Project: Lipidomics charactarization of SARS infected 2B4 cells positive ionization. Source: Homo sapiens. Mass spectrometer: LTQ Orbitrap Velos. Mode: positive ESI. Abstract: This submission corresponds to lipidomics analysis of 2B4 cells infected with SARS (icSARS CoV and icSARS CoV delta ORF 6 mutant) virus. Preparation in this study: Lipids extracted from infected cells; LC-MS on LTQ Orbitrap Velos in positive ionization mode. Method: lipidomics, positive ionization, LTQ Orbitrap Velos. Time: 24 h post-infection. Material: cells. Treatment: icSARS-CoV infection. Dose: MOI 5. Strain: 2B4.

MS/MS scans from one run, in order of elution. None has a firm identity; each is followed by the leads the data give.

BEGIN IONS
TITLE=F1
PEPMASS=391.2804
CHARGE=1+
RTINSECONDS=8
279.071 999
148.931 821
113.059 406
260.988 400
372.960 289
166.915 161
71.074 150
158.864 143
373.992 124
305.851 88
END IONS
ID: Best ion formula, uncertain: C24H39O4+. Much of the strong signal is not assigned to this ion.

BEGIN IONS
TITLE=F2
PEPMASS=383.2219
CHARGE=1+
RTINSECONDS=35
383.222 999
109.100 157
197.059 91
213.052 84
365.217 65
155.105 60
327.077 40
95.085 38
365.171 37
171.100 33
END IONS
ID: Small ions: 171.100 C9H15O3+, 155.105 C9H15O2+, 109.100 C8H13+, 95.085 C7H11+.

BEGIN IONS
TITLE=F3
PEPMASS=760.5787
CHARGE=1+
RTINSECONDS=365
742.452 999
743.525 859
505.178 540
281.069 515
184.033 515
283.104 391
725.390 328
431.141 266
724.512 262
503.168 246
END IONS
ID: Best ion formula, uncertain: C42H83NO8P+. Much of the strong signal is not assigned to this ion.

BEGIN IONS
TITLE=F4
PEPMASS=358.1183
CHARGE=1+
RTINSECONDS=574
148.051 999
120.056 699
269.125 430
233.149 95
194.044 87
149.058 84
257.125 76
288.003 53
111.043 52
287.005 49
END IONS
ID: Tentative formulas, best first: C18H20N3O3S+ (score 0.13, explains 74%). Small ions: 111.043 C6H7O2+.

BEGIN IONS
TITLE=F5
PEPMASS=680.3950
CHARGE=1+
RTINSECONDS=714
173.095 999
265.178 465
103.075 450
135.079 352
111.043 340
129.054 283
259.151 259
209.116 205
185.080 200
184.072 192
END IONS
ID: Tentative formulas, best first: C36H58NO11+ (score 0.59, explains 100%). Top candidate: [M+NH4]+ of C36H54O11. Assuming C36H58NO11+: peaks explained: 265.178 C16H25O3+, 259.151 C13H23O5+, 209.116 C12H17O3+, 185.080 C9H13O4+, 173.095 C12H13O+, 135.079 C9H11O+, 129.054 C6H9O3+, 111.043 C6H7O2+, 103.075 C5H11O2+.

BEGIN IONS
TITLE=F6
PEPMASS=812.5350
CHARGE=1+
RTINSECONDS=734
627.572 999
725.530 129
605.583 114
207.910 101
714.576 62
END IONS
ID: Best ion formula, uncertain: C44H79NO10P+. A better scan would help confirm this.

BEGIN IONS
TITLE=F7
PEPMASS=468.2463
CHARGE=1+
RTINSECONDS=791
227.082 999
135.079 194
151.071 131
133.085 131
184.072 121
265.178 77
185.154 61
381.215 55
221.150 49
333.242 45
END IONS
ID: [M+NH4]+ of C25H35ClO5; a weak lead is CCCCOCC(O)COc1ccc(C(C)(C)c2ccc(OCC(O)CCl)cc2)cc1 or something close to it. Likely class: Benzene and substituted derivatives. (p = 0.51).
Ranked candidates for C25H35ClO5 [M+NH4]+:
CCCCOCC(O)COc1ccc(C(C)(C)c2ccc(OCC(O)CCl)cc2)cc1 (0.33)
other (0.67)
Peak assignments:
135.079 C9H11O+
184.072 C6H15ClNO3+
227.082 C12H16ClO2+
265.178 C16H25O3+
381.215 C22H34ClO3+ (C3H5NO2 lost)

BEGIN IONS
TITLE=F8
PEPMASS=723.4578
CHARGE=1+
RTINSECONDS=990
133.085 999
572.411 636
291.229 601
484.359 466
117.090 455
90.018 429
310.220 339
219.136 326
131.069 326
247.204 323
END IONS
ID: Tentative formulas, best first: C35H67N2O13+ (score 0.24, explains 100%). Small ions: 133.085 C6H13O3+, 131.069 C6H11O3+, 117.090 C6H13O2+.

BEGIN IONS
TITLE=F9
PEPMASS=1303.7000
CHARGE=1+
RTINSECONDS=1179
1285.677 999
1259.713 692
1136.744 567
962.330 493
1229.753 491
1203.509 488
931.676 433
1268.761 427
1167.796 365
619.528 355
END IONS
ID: Losses from the precursor: CO2 to 1259.713.

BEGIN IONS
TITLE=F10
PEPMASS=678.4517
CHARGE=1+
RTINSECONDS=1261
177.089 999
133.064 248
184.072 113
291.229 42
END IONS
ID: Best ion formula, uncertain: C38H64NO9+. (p = 0.66).
Peak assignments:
133.064 C9H9O+
177.089 C11H13O2+
184.072 C9H12O4+•
291.229 C19H31O2+

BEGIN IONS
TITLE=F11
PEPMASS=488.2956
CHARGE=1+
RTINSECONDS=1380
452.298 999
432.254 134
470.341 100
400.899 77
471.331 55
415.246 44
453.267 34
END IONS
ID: Best ion formula, uncertain: C28H42NO6+. A better scan would help confirm this.

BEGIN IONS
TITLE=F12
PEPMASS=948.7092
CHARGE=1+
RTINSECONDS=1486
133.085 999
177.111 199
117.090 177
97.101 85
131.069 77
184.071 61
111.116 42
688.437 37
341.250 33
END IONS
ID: [M+NH4]+ of C48H98O16; a weak lead is CCCCCCCCCCCCCCCCCCOCCOCCOCCOCCOCCOCCOCCOCCOCCOCCOCCOCCOCCOCCOCCO or something close to it. (p = 0.60).
Ranked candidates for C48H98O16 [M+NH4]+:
CCCCCCCCCCCCCCCCCCOCCOCCOCCOCCOCCOCCOCCOCCOCCOCCOCCOCCOCCOCCOCCO (0.60)
other (0.40)
Peak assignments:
97.101 C7H13+
111.116 C8H15+
117.090 C6H13O2+
131.069 C6H11O3+
133.085 C6H13O3+
177.111 C8H17O4+

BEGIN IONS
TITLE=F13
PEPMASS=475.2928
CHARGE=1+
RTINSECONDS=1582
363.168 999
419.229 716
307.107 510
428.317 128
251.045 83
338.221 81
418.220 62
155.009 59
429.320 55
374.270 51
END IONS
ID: C28H44O4P+; most likely C28H43O4P as [M+H]+. No structure assigned. (p = 0.86).
Ranked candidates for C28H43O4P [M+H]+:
bis(2,4-ditert-butylphenyl) hydrogen phosphate, CC(C)(C)c1ccc(OP(=O)(O)Oc2ccc(C(C)(C)C)cc2C(C)(C)C)c(C(C)(C)C)c1 (0.24)
bis(3,5-ditert-butyl-4-hydroxyphenyl)phosphinic acid, CC(C)(C)c1cc(P(=O)(O)c2cc(C(C)(C)C)c(O)c(C(C)(C)C)c2)cc(C(C)(C)C)c1O (0.05)
CC(C)(C)c1cc(-c2cc(C(C)(C)C)cc(C(C)(C)C)c2OP(O)O)c(O)c(C(C)(C)C)c1 (0.04)
bis(3,5-ditert-butylphenyl) hydrogen phosphate, CC(C)(C)c1cc(OP(=O)(O)Oc2cc(C(C)(C)C)cc(C(C)(C)C)c2)cc(C(C)(C)C)c1 (0.03)
CC(C)(C)c1cc(OPOc2cc(C(C)(C)C)c(O)c(C(C)(C)C)c2)cc(C(C)(C)C)c1O (in silico) (0.03)
other (0.61)
Peak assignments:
251.045 C12H12O4P+
307.107 C16H20O4P+ (C12H24 lost)
363.168 C20H28O4P+ (C8H16 lost)

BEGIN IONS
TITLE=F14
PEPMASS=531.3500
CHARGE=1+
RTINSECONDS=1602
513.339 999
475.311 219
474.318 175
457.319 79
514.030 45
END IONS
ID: Best ion formula, uncertain: C29H47N4O5+. (p = 0.60).
Ranked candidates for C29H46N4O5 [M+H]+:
CNC(=N)[N+]1=CCC(CNCCO)C2(C1)C1CCC(C)C23CC(O)(COC2CCCCC2)C(C(=O)[O-])=C3C1 (0.21)
CNC(=N)[N+]1=CCC(CNCCO)C2(C1)C1CCC(C)C23CC(O)(COC2(C)CCCC2)C(C(=O)[O-])=C3C1 (in silico) (0.04)
other (0.75)
Peak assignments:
474.318 C28H44NO5+ (CH3N3 lost)
475.311 C27H43N2O5+ (C2H4N2 lost)
513.339 C29H45N4O4+ (H2O lost)

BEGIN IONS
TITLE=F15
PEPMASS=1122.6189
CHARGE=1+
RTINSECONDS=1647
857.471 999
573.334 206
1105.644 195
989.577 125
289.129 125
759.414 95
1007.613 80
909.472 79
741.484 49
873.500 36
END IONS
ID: Best ion formula, uncertain: C53H88N9O17+. (p = 0.53)

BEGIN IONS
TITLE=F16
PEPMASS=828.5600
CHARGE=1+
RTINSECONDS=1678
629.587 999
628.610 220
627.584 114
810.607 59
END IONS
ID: Best ion formula, uncertain: C45H81NO10P+. The selected precursor is its M+2 isotope peak.

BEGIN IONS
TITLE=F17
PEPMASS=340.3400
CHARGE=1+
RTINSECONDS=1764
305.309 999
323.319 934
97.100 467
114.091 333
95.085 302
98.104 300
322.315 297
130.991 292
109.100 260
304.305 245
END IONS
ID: Small ions: 114.091 C6H12NO+, 109.100 C8H13+, 97.100 C7H13+, 95.085 C7H11+.

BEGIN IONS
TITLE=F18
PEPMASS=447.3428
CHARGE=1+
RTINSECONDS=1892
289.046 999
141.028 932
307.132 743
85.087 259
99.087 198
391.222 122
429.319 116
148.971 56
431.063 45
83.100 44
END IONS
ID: Best ion formula, uncertain: C28H47O4+. A better scan would help confirm this. Much of the strong signal is not assigned to this ion.

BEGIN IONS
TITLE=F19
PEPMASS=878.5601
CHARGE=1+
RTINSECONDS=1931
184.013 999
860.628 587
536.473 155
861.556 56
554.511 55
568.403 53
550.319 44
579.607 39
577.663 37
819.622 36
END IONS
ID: Best ion formula, uncertain: C52H81NO8P+. (p = 0.38).
Peak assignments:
554.511 C34H68NO4+

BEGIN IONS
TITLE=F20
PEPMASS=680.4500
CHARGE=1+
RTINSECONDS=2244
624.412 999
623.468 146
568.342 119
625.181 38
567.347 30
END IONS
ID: Best ion formula, uncertain: C42H64O5P+. The selected precursor is its M+1 isotope peak.

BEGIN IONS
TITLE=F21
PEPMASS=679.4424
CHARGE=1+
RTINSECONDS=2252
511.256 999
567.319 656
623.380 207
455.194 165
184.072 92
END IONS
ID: C42H64O5P+; most likely C42H63O5P as [M+H]+. No structure assigned. (p = 0.81).
Peak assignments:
455.194 C26H32O5P+
511.256 C30H40O5P+ (C12H24 lost)
567.319 C34H48O5P+ (C8H16 lost)
623.380 C38H56O5P+ (C4H8 lost)

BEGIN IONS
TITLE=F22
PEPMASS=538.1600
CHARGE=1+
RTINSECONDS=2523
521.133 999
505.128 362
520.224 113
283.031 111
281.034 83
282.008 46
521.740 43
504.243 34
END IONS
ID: Tentative formulas, best first: C27H28N3O7S+ (score 0.49, explains 77%); C21H27F3N3O10+ (score 0.15, explains 77%). Losses from the precursor: NH3 to 521.133.

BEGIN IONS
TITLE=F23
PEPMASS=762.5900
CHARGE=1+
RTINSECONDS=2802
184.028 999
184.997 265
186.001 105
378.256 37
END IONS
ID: Best ion formula, uncertain: C42H85NO8P+. A better scan would help confirm this.

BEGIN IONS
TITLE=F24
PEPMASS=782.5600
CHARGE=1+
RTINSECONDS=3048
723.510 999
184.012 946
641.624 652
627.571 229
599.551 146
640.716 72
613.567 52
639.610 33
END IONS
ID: Tentatively the lipid PC 34:1 (C42H82NO8P, [M+Na]+). (p = 0.55).
Peak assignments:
184.012 C5H8NNaO3P+

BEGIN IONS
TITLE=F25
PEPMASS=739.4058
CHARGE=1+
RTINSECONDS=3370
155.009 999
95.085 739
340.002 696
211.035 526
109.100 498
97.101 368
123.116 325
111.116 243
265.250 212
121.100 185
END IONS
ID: Small ions: 123.116 C9H15+, 121.100 C9H13+, 111.116 C8H15+, 109.100 C8H13+, 97.101 C7H13+, 95.085 C7H11+.

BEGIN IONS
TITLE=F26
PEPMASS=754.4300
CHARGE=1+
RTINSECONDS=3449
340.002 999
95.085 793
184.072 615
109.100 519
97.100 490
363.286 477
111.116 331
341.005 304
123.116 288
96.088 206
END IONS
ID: Tentative formulas, best first: C37H65NNaO13+ (score 0.10, explains 79%). Small ions: 123.116 C9H15+, 111.116 C8H15+, 109.100 C8H13+, 97.100 C7H13+, 95.085 C7H11+.

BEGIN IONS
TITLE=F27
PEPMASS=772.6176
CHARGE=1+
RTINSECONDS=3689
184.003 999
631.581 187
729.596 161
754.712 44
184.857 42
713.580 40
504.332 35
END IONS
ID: Best ion formula, uncertain: C44H87NO7P+. A better scan would help confirm this.

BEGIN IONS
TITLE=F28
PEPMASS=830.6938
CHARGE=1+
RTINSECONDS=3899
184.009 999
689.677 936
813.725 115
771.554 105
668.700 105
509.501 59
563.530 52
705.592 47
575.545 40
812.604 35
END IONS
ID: Best ion formula, uncertain: C48H97NO7P+. Much of the strong signal is not assigned to this ion.

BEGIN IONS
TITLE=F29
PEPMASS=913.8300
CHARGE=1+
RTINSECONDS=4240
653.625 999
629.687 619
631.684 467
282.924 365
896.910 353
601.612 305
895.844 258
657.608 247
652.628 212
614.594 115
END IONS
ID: Best ion formula, uncertain: C59H110NO5+. The selected precursor is its M+1 isotope peak.

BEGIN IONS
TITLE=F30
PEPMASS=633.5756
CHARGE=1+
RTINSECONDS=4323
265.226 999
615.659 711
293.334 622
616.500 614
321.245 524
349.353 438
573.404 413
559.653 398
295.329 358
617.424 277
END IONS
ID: Best ion formula, uncertain: C41H77O4+. A better scan would help confirm this.

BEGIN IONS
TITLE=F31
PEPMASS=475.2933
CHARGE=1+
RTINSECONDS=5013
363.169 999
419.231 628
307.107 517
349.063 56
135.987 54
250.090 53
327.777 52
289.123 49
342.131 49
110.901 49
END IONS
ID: Best ion formula, uncertain: C28H44O4P+. The call may need more than this one scan. (p = 0.64).
Ranked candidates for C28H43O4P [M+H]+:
bis(2,4-ditert-butylphenyl) hydrogen phosphate, CC(C)(C)c1ccc(OP(=O)(O)Oc2ccc(C(C)(C)C)cc2C(C)(C)C)c(C(C)(C)C)c1 (0.19)
bis(3,5-ditert-butyl-4-hydroxyphenyl)phosphinic acid, CC(C)(C)c1cc(P(=O)(O)c2cc(C(C)(C)C)c(O)c(C(C)(C)C)c2)cc(C(C)(C)C)c1O (0.03)
CC(C)(C)c1cc(-c2cc(C(C)(C)C)cc(C(C)(C)C)c2OP(O)O)c(O)c(C(C)(C)C)c1 (0.03)
bis(3,5-ditert-butylphenyl) hydrogen phosphate, CC(C)(C)c1cc(OP(=O)(O)Oc2cc(C(C)(C)C)cc(C(C)(C)C)c2)cc(C(C)(C)C)c1 (0.03)
other (0.72)
Peak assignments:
307.107 C16H20O4P+ (C12H24 lost)
363.169 C20H28O4P+ (C8H16 lost)
419.231 C24H36O4P+ (C4H8 lost)
